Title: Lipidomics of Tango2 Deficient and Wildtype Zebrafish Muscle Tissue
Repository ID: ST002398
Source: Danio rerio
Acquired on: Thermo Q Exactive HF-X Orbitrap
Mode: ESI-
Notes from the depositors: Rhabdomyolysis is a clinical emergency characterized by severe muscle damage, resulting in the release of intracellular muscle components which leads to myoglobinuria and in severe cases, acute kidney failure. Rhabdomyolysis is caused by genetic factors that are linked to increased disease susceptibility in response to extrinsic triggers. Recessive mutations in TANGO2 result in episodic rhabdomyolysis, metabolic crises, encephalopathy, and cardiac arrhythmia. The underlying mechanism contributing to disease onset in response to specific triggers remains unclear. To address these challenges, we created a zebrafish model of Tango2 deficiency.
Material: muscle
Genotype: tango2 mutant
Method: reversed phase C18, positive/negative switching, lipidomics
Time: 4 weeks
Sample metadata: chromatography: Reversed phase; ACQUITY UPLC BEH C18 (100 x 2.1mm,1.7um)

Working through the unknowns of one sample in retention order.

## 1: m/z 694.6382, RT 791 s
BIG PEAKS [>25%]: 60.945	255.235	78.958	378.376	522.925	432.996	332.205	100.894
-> Tentative composition C43H84NO5-. A better scan would help confirm this. Some main peaks are unassigned, so the spectrum may be mixed.

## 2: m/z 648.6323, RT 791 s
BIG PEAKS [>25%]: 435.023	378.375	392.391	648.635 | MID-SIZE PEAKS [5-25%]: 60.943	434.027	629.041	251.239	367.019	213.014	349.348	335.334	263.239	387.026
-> Ion formula C42H82NO3-; adduct and structure open. A better scan would help confirm this. The spectrum may be mixed.

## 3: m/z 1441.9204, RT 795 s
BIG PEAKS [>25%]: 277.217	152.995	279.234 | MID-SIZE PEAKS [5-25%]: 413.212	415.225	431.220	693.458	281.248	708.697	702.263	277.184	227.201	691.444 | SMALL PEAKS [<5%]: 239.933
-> Tentative composition C81H135O17P2-. A better scan would help confirm this.
